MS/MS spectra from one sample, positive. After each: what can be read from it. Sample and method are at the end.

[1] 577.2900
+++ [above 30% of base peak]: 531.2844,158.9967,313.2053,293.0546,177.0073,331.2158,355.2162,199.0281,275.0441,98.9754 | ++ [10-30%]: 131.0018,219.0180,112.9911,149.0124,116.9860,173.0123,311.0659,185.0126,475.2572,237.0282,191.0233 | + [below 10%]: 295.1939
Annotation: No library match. Tentative formulas, best first: C24H51O11P2+ (score 0.10, explains 100%). Losses from the precursor: CH2O2 to 531.2844. Elutes at 5.3 min.

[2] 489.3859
+++ [above 30% of base peak]: 200.1308 [C13H16N2+•],335.2486 [C23H31N2+ loss of C10H18O],471.3744 [C33H47N2+ loss of H2O],489.3852 [precursor],269.2013 [C18H25N2+],337.2642 [C23H33N2+ loss of C10H16O] | ++ [10-30%]: 81.0703 [C6H9+],199.1228 [C13H15N2+] | + [below 10%]: 236.1499,93.0700 [C7H9+],237.1532,353.2611,95.0855 [C7H11+],201.1381 [C13H17N2+],160.1000,107.0858 [C8H11+],91.9033,121.1021,255.1107,269.1743
Annotation: Tentative composition C33H49N2O+. (p = 0.76). Elutes at 5.4 min.

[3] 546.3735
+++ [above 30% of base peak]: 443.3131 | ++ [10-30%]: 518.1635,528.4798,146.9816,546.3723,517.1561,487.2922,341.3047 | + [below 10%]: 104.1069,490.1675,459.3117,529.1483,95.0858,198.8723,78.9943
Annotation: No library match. Formula: undetermined. Fragments with one fitting formula: 104.1069 C5H14NO+, 95.0858 C7H11+. Elutes at 5.4 min.

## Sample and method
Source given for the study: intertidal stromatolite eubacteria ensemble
Mass spectrometer: Q Exactive
Preparation in this study: Stromatolite extracts and Combiflash C18 fractions analysed by LC-MS/MS on a Q Exactive.
Study design: Stromatolite samples from an intertidal pool were profiled by LC-MS/MS for natural products. Four subsamples (flags) were extracted, and one bulk extract was separated into C18 flash chromatography fractions.
This injection: setting: intertidal pool; flag: 7; material: stromatolite
Data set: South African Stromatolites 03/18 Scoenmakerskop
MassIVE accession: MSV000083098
